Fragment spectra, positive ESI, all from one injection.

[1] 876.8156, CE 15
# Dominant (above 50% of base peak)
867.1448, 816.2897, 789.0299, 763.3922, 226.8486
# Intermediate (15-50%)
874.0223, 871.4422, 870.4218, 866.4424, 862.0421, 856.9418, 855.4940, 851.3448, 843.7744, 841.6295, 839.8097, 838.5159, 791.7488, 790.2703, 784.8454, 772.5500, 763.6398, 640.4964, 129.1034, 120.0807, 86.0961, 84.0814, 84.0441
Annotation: No confident formula. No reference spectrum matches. The spectrum may be mixed. RT = 8.5 min

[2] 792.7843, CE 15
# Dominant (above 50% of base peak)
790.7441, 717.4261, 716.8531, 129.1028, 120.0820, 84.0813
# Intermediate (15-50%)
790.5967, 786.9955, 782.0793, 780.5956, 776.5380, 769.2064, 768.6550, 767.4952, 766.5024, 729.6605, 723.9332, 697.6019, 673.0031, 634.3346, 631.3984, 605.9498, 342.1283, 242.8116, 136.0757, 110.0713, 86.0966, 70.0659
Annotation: No confident formula. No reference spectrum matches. The spectrum may be mixed. RT = 8.5 min

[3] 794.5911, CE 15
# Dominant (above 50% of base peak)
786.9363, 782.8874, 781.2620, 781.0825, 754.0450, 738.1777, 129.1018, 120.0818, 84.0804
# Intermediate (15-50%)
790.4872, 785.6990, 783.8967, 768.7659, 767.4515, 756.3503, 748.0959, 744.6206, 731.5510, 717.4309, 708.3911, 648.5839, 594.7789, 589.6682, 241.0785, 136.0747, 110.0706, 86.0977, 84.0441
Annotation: No confident formula. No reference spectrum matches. The spectrum may be mixed. RT = 8.6 min

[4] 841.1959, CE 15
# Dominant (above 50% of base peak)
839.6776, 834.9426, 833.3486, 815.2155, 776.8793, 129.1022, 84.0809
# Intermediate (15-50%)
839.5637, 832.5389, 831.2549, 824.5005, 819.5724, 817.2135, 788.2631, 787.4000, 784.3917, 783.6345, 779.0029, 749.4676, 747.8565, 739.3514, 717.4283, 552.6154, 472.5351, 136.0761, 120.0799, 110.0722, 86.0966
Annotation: No confident formula. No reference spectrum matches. The spectrum may be mixed. RT = 8.6 min

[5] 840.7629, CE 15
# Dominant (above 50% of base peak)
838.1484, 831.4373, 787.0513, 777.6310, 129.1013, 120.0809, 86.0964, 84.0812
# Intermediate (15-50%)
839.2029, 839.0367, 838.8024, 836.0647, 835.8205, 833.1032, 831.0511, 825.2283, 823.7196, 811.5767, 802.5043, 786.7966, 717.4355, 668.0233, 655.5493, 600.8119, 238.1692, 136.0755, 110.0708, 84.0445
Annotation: No confident formula. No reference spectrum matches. The spectrum may be mixed. RT = 8.7 min

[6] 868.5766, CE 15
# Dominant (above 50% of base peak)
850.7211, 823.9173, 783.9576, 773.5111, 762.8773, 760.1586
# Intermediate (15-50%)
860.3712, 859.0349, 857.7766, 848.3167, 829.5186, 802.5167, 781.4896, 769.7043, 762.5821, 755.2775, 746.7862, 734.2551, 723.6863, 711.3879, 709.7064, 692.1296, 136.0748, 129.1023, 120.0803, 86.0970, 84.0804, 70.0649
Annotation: No confident formula. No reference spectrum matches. The spectrum may be mixed. RT = 8.7 min

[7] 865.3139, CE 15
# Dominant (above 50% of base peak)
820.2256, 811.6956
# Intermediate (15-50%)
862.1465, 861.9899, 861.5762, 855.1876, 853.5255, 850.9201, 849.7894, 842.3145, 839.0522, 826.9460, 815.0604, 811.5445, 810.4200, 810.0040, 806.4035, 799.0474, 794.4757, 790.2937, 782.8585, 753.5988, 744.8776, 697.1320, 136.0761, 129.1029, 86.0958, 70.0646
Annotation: No confident formula. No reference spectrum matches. The spectrum may be mixed. RT = 8.7 min

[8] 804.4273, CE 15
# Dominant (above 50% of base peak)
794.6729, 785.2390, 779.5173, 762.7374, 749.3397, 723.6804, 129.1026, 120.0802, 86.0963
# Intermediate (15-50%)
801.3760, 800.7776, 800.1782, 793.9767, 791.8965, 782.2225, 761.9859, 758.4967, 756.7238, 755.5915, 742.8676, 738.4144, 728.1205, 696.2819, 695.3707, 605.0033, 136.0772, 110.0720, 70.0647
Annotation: No confident formula. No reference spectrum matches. The spectrum may be mixed. RT = 8.8 min

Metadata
Acquired on: Waters SYNAPT G2-S
